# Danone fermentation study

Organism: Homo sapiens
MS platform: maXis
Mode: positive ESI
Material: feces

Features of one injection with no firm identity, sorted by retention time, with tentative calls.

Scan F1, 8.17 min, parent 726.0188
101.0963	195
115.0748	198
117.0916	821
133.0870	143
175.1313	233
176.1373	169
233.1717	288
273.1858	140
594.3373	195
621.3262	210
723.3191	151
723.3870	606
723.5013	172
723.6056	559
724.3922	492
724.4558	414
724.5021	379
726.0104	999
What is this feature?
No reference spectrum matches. Formula: undetermined. Small ions: 117.0916 C6H13O2+, 101.0963 C6H13O+.

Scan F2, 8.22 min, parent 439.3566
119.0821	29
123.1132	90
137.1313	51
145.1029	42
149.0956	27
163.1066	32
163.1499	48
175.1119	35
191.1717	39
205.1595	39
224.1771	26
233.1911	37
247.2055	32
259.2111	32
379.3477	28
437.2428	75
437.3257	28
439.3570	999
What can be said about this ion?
Tentative composition C30H47O2+.

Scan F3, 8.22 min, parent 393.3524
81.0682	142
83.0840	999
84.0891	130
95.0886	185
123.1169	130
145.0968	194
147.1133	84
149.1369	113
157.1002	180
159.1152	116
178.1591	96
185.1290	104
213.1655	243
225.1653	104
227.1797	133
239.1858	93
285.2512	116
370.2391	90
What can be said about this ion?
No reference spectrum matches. Formula: undetermined. Small ions: 157.1002 C12H13+, 145.0968 C6H13N2O2+, 123.1169 C9H15+.

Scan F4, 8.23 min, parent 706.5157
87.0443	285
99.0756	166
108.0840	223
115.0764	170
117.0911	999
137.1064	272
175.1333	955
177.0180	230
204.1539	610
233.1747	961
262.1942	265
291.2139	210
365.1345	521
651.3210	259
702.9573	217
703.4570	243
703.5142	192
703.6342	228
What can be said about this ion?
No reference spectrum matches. Formula: undetermined. Small ions: 137.1064 C8H13N2+, 117.0911 C6H13O2+, 87.0443 C4H7O2+.

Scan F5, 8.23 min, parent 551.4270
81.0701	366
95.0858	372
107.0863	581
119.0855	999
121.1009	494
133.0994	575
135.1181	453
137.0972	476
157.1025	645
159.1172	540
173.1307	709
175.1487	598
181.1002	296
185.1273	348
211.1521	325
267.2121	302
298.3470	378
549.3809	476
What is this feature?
Ion formula C40H55O+; adduct and structure open. A better scan would help confirm this.

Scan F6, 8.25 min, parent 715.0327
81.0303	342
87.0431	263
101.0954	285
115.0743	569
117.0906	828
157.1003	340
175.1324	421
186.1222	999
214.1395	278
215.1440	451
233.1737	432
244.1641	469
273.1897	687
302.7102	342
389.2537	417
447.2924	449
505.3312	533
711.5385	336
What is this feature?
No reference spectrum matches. Formula: undetermined. Small ions: 157.1003 C12H13+, 87.0431 C4H7O2+.

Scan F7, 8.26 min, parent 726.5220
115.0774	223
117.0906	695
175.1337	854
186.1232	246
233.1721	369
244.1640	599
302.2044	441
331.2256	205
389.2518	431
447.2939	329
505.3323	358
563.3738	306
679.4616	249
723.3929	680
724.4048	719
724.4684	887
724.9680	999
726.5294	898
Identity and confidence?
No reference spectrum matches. Formula: undetermined.

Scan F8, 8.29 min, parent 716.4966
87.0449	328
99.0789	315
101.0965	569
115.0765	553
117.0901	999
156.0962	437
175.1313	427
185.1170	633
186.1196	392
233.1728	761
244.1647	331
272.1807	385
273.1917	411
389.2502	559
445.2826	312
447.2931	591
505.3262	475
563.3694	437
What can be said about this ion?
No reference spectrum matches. Formula: undetermined. Small ions: 101.0965 C6H13O+, 87.0449 C4H7O2+.

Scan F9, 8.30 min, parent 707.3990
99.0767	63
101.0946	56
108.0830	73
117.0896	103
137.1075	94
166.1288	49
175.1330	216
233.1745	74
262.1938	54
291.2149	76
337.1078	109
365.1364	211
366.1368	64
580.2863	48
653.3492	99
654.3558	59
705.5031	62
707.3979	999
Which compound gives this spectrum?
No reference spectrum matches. Formula: undetermined. Small ions: 137.1075 C8H13N2+.

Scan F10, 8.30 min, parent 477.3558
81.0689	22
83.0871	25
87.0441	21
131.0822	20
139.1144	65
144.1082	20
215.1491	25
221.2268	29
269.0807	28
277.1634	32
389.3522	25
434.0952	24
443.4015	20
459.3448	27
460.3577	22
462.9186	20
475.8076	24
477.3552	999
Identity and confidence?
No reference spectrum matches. Formula: undetermined. Neutral losses: H2O to 459.3448. Small ions: 87.0441 C4H7O2+, 81.0689 C6H9+.

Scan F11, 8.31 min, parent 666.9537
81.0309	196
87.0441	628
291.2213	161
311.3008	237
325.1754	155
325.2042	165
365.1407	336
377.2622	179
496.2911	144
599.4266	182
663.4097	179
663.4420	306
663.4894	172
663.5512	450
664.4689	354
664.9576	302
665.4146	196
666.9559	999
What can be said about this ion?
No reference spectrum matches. Formula: undetermined. Small ions: 87.0441 C4H7O2+.

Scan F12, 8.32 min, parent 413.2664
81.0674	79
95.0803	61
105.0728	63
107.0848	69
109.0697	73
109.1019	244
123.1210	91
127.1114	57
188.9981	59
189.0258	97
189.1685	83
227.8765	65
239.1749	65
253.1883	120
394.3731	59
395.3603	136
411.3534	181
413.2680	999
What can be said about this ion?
Tentative composition C24H38NaO4+. A better scan would help confirm this.

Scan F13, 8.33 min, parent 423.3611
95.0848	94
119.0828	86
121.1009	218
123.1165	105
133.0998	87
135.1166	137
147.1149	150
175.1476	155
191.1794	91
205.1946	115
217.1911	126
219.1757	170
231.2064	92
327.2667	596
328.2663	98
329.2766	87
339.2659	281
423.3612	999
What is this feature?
Likely formula C30H46O ([M+H]+, ion C30H47O+).
Peaks: m/z 95.0848 C7H11+; m/z 121.1009 C9H13+; m/z 123.1165 C9H15+; m/z 135.1166 C10H15+; m/z 175.1476 C13H19+; m/z 191.1794 C14H23+; m/z 205.1946 C15H25+; m/z 327.2667 C23H35O+; m/z 339.2659 C24H35O+; m/z 423.3612 precursor

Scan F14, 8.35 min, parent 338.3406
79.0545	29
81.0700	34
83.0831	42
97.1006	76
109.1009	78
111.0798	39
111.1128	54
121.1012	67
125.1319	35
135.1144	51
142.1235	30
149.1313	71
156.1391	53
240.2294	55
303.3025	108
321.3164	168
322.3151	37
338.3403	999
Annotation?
Probably FA 22:1 amide, C22H43NO, as [M+H]+.
Peaks: m/z 79.0545 C6H7+; m/z 81.0700 C6H9+; m/z 97.1006 C7H13+; m/z 109.1009 C8H13+; m/z 111.0798 C7H11O+; m/z 121.1012 C9H13+; m/z 125.1319 C9H17+; m/z 149.1313 C11H17+; m/z 303.3025 C22H39+; m/z 321.3164 C22H41O+; m/z 338.3403 precursor

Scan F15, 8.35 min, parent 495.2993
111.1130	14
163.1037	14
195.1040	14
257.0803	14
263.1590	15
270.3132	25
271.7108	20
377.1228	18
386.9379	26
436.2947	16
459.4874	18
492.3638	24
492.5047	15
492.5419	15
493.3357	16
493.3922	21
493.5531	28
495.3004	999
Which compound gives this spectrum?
Ion formula C29H45NaO3P+; adduct and structure open. Another ion of the same compound would help confirm this.

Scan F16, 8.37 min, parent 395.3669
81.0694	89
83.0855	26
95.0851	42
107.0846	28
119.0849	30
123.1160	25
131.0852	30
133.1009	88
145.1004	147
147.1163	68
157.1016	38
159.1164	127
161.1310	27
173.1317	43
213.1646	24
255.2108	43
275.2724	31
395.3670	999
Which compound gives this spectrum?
Tentative composition C29H47+. Class: Steroids and steroid derivatives.
Possible structures (probability): Ikshusterol, CCC(CCC(C)C1CCC2C3C(O)C=C4CC(O)CCC4(C)C3CCC12C)C(C)C as [M+H-2H2O]+, p=0.19; Stigmast-4-ene-3,6-diol, CCC(CCC(C)C1CCC2C3CC(O)C4=CC(O)CCC4(C)C3CCC12C)C(C)C as [M+H-2H2O]+, p=0.04; CCC(CCC(C)C1CCC2C3C=CC4=CC=CCC4(C)C3CCC12C)C(C)C as [M+H]+, p=0.04; none of these, p=0.73
Peaks: m/z 81.0694 C6H9+; m/z 83.0855 C6H11+; m/z 95.0851 C7H11+; m/z 107.0846 C8H11+; m/z 119.0849 C9H11+; m/z 123.1160 C9H15+; m/z 131.0852 C10H11+; m/z 133.1009 C10H13+; m/z 145.1004 C11H13+; m/z 147.1163 C11H15+; m/z 157.1016 C12H13+; m/z 159.1164 C12H15+; m/z 173.1317 C13H17+; m/z 213.1646 C16H21+; m/z 255.2108 C19H27+; m/z 275.2724 C20H35+; m/z 395.3670 precursor

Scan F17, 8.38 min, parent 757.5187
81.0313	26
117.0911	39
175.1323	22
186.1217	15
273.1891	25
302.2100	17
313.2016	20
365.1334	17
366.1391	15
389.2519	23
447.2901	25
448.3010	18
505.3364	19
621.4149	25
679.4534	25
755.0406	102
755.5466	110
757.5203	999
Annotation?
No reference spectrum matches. Formula: undetermined. Small ions: 117.0911 C6H13O2+.

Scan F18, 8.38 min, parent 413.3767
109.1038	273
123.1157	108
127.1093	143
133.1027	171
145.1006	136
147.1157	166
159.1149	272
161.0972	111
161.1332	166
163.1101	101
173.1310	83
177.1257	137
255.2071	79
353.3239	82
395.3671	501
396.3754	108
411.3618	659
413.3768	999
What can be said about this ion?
Ion formula C29H49O+; adduct and structure open.

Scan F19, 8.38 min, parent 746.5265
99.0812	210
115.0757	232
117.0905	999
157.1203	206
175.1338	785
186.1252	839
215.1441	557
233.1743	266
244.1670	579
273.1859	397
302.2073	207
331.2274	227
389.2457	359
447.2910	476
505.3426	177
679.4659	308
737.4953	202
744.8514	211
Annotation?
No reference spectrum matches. Formula: undetermined. Small ions: 115.0757 C6H11O2+, 99.0812 C6H11O+.

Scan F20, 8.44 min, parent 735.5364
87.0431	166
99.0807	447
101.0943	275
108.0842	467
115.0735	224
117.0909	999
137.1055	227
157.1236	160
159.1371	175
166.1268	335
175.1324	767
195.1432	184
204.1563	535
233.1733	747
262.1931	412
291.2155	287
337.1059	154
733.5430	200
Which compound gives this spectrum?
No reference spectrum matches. Formula: undetermined. Small ions: 99.0807 C6H11O+, 87.0431 C4H7O2+.

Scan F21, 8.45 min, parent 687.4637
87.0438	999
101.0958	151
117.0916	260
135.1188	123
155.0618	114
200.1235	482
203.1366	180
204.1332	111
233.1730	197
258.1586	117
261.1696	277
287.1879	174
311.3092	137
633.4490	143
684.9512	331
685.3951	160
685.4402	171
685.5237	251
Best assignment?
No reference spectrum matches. Formula: undetermined. Small ions: 117.0916 C6H13O2+, 87.0438 C4H7O2+.

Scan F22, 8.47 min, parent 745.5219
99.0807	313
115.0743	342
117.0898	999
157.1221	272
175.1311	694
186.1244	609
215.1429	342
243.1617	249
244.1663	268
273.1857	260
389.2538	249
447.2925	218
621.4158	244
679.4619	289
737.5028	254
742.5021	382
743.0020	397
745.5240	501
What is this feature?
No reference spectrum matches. Formula: undetermined. Small ions: 99.0807 C6H11O+.

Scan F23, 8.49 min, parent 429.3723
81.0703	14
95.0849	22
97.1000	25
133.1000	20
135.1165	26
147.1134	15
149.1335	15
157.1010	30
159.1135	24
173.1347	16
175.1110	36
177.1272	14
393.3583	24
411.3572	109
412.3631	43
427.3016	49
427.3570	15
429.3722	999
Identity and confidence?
Ion formula C29H49O2+; adduct and structure open.

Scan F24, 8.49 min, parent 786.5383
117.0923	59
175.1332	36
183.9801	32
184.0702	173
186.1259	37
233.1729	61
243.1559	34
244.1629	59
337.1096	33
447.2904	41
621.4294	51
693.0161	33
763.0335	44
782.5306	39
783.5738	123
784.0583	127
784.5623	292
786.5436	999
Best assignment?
Tentative composition C46H77NO7P+. A better scan would help confirm this.

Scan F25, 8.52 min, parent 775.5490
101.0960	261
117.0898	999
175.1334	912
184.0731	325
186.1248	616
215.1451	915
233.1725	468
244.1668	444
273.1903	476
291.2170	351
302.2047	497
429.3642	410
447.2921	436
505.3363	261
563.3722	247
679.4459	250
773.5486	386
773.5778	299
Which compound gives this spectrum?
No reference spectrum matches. Formula: undetermined. Small ions: 101.0960 C6H13O+.
